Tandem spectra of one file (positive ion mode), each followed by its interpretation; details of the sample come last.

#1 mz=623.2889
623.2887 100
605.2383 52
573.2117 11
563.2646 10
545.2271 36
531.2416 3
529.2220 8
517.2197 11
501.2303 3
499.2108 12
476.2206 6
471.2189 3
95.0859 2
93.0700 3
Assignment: Best ion formula, uncertain: C36H39N4O6+. A better scan would help confirm this. RT 864 s.

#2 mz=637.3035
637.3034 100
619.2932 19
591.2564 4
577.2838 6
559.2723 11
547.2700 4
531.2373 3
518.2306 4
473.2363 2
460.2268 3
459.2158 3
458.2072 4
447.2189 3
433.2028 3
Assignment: Losses from the precursor: H2O to 619.2932, C2H4O2 to 577.2838. RT 865 s.

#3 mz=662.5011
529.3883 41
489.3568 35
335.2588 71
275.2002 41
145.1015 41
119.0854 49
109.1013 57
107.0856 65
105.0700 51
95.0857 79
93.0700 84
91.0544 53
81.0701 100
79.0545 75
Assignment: Best ion formula, uncertain: C39H68NO7+. Estimated probability 0.59. RT 872 s.
Peaks: 529.3883 C33H53O5+ loss of C6H15NO2; 489.3568 C30H49O5+ loss of C9H19NO2; 335.2588 C21H35O3+; 275.2002 C18H27O2+; 145.1015 C11H13+; 119.0854 C9H11+; 109.1013 C8H13+; 107.0856 C8H11+; 105.0700 C8H9+; 95.0857 C7H11+; 93.0700 C7H9+; 91.0544 C7H7+; 81.0701 C6H9+; 79.0545 C6H7+

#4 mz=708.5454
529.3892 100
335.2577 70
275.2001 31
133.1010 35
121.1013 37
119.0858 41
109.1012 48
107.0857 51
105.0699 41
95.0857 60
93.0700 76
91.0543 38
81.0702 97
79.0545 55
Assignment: Small ions: 133.1010 C10H13+, 121.1013 C9H13+, 119.0858 C9H11+, 109.1012 C8H13+, 107.0857 C8H11+, 105.0699 C8H9+, 95.0857 C7H11+, 93.0700 C7H9+, 91.0543 C7H7+, 81.0702 C6H9+, 79.0545 C6H7+. RT 872 s.

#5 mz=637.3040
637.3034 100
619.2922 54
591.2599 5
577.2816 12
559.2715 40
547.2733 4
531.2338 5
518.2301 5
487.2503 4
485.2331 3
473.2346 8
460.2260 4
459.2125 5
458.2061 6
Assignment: Best ion formula, uncertain: C37H41N4O6+. A better scan would help confirm this. Estimated probability 0.53. RT 874 s.
Peaks: 637.3034 C37H41N4O6+ precursor; 619.2922 C37H39N4O5+ loss of H2O; 591.2599 C35H35N4O5+ loss of C2H6O; 577.2816 C35H37N4O4+ loss of C2H4O2; 559.2715 C35H35N4O3+ loss of C2H6O3; 518.2301 C29H32N3O6+ loss of C8H9N; 458.2061 C27H28N3O4+ loss of C10H13NO2

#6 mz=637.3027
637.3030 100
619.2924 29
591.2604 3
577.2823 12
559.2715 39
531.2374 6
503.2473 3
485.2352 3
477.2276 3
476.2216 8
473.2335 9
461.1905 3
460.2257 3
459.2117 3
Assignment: Best ion formula, uncertain: C37H41N4O6+. A better scan would help confirm this. Estimated probability 0.73. RT 876 s.
Peaks: 637.3030 C37H41N4O6+ precursor; 619.2924 C37H39N4O5+ loss of H2O; 591.2604 C35H35N4O5+ loss of C2H6O; 577.2823 C35H37N4O4+ loss of C2H4O2; 559.2715 C35H35N4O3+ loss of C2H6O3; 476.2216 C32H30NO3+ loss of C5H11N3O3; 461.1905 C35H25O+ loss of C2H16N4O5

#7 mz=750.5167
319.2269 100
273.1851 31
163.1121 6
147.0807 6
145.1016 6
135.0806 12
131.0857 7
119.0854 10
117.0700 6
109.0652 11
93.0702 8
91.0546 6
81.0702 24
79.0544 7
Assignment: Best ion formula, uncertain: C42H72NO10+. This ion alone may not settle the call. Estimated probability 0.67. RT 878 s.
Peaks: 319.2269 C20H31O3+; 273.1851 C18H25O2+; 163.1121 C11H15O+; 147.0807 C10H11O+; 145.1016 C11H13+; 135.0806 C9H11O+; 131.0857 C10H11+; 119.0854 C9H11+; 117.0700 C9H9+; 109.0652 C7H9O+; 93.0702 C7H9+; 91.0546 C7H7+; 81.0702 C6H9+; 79.0544 C6H7+

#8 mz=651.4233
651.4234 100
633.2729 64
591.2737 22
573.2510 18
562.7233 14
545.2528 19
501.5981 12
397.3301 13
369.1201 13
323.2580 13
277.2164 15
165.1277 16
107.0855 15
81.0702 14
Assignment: Small ions: 165.1277 C11H17O+, 107.0855 C8H11+, 81.0702 C6H9+. RT 880 s.

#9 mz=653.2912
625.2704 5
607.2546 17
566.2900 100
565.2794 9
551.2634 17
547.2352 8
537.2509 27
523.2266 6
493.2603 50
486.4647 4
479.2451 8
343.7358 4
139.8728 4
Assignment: Tentative formulas, best first: C34H46NaO11+ (score 0.22, explains 78%). RT 882 s.

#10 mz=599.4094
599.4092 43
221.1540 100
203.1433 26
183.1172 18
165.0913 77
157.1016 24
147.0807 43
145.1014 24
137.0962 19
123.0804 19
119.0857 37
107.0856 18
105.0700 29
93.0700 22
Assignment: Best ion formula, uncertain: C40H55O4+. Estimated probability 0.81. RT 883 s.
Peaks: 599.4092 C40H55O4+ precursor; 221.1540 C14H21O2+; 203.1433 C14H19O+; 183.1172 C14H15+; 165.0913 C10H13O2+; 157.1016 C12H13+; 147.0807 C10H11O+; 145.1014 C11H13+; 137.0962 C9H13O+; 123.0804 C8H11O+; 119.0857 C9H11+; 107.0856 C8H11+; 105.0700 C8H9+; 93.0700 C7H9+

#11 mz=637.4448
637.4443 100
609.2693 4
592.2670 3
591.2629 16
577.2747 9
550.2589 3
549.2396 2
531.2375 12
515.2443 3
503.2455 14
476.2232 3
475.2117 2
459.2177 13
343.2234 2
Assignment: The ion is C38H62NaO6+. This ion alone may not settle the call. RT 886 s.

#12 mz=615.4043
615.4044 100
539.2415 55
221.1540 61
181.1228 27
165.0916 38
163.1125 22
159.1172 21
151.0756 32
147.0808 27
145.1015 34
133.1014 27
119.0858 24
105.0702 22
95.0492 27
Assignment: Small ions: 165.0916 C10H13O2+, 163.1125 C11H15O+, 159.1172 C12H15+, 145.1015 C11H13+, 133.1014 C10H13+, 119.0858 C9H11+, 105.0702 C8H9+, 95.0492 C6H7O+. RT 887 s.

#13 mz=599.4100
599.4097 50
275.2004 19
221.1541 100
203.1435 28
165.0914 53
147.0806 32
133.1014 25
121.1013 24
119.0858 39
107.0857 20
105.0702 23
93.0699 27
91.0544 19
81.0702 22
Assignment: Best ion formula, uncertain: C40H55O4+. Estimated probability 0.81. RT 892 s.
Peaks: 599.4097 C40H55O4+ precursor; 275.2004 C18H27O2+; 221.1541 C14H21O2+; 203.1435 C14H19O+; 165.0914 C10H13O2+; 147.0806 C10H11O+; 133.1014 C10H13+; 121.1013 C9H13+; 119.0858 C9H11+; 107.0857 C8H11+; 105.0702 C8H9+; 93.0699 C7H9+; 91.0544 C7H7+; 81.0702 C6H9+

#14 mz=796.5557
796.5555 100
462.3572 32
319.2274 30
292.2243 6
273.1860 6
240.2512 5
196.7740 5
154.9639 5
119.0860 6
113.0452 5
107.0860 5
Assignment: [M+Na]+ of C42H79NO11; a weak lead is Rhizoleucinoside, CCCCCCCC(CC(=O)NC(CO)CC(C)C)OC(=O)CC(CCCCCCC)OC(=O)CC(CCCCCCC)OC1OC(C)C(O)C(O)C1O or something close to it. Likely class: Fatty Acyls. A better scan would help confirm this. Estimated probability 0.61. RT 893 s.
Candidates for C42H79NO11 [M+Na]+, with the chance of each: Rhizoleucinoside, CCCCCCCC(CC(=O)NC(CO)CC(C)C)OC(=O)CC(CCCCCCC)OC(=O)CC(CCCCCCC)OC1OC(C)C(O)C(O)C1O (0.61); something else (0.39)
Peaks: 796.5555 C42H79NNaO11+ precursor; 319.2274 C20H31O3+; 292.2243 C16H31NNaO2+; 273.1860 C18H25O2+; 119.0860 C9H11+; 107.0860 C8H11+

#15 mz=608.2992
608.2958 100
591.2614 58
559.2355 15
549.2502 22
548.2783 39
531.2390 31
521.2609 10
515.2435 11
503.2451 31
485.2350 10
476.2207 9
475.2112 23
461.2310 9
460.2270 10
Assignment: Tentative formulas, best first: C31H47NO9P+ (score 0.48, explains 96%). Losses from the precursor: C2H4O2 to 548.2783. RT 916 s.

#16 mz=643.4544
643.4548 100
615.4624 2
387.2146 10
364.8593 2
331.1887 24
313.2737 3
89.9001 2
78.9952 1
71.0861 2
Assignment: Best ion formula, uncertain: C37H64NaO7+. Estimated probability 0.67. RT 920 s.
Peaks: 643.4548 C37H64NaO7+ precursor; 615.4624 C36H64NaO6+ loss of CO; 387.2146 C21H32NaO5+; 331.1887 C18H28NaO4+; 313.2737 C19H37O3+; 71.0861 C5H11+

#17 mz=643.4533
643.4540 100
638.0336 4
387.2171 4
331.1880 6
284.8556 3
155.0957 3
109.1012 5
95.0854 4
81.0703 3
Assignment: Best ion formula, uncertain: C37H64NaO7+. A better scan would help confirm this. Estimated probability 0.61. RT 922 s.
Peaks: 643.4540 C37H64NaO7+ precursor; 331.1880 C18H28NaO4+; 109.1012 C8H13+; 95.0854 C7H11+; 81.0703 C6H9+

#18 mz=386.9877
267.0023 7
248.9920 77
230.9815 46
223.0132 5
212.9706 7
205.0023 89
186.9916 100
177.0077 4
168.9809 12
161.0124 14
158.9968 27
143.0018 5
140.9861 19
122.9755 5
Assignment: Likely metal adduct ion. Estimated probability 0.82. RT 931 s.

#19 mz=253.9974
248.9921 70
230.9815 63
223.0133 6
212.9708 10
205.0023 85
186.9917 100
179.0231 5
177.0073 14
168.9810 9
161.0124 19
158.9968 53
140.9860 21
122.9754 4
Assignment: Likely metal adduct ion. Estimated probability 0.85. RT 932 s.

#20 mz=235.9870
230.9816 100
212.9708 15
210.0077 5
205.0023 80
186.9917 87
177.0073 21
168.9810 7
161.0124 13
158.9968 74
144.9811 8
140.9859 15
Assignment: Likely metal adduct ion. Estimated probability 0.86. RT 934 s.

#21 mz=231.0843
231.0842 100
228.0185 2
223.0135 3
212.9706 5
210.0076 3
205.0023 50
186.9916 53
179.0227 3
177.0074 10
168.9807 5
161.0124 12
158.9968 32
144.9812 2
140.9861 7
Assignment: Likely inorganic or metal-containing ion. A better scan would help confirm this. Estimated probability 0.78. RT 936 s.

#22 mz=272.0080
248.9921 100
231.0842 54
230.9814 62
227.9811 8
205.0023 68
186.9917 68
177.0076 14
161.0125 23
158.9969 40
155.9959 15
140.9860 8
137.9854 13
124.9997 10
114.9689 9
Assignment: Likely metal adduct ion. Estimated probability 0.64. RT 937 s.

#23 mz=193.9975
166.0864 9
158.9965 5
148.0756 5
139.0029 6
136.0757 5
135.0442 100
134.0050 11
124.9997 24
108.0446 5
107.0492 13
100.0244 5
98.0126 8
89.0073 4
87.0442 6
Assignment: Unknown. RT 938 s.

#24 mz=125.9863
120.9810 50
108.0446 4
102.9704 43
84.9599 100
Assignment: Likely calcium adduct ion: CaC3H4NO2+. Estimated probability 0.65. RT 939 s.

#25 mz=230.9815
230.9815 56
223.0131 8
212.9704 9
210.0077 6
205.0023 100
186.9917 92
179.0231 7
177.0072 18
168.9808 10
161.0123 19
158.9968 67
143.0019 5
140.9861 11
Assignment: Likely metal adduct ion. Estimated probability 0.83. RT 939 s.

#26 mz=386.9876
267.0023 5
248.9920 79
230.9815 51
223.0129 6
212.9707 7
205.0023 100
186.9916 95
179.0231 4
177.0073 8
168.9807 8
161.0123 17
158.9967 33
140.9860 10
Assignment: Likely metal adduct ion. Estimated probability 0.82. RT 940 s.

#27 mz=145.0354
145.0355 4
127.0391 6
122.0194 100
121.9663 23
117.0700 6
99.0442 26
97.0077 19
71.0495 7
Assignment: Small ions: 99.0442 C5H7O2+, 71.0495 C4H7O+. RT 941 s.

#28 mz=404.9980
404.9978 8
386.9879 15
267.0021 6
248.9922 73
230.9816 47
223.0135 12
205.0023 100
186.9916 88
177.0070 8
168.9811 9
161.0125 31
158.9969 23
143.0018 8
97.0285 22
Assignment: Tentative formulas, best first: C15H11NaO10P+ (score 0.86, explains 97%). Top candidate: [M+Na]+ of C15H11O10P. Under C15H11NaO10P+: fragment formulas: 386.9879 C15H9NaO9P+, 248.9922 C9H7NaO5P+, 230.9816 C9H5NaO4P+, 205.0023 C8H7NaO3P+, 97.0285 C5H5O2+. Losses from the precursor: H2O to 386.9879. RT 942 s.

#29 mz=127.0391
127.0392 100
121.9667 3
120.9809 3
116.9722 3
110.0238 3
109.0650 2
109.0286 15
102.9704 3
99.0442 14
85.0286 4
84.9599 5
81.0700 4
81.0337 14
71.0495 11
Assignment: Losses from the precursor: H2O to 109.0286, CO to 99.0442, C2H2O to 85.0286, CH2O2 to 81.0337. Small ions: 109.0286 C6H5O2+, 99.0442 C5H7O2+, 85.0286 C4H5O2+, 81.0337 C5H5O+, 71.0495 C4H7O+. RT 943 s.

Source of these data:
Species named by the depositors: Solanum lycopersicum
Mass spectrometer: Q Exactive
This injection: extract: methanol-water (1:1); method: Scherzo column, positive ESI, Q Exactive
Study: Tomato Endophyte Positive Mode
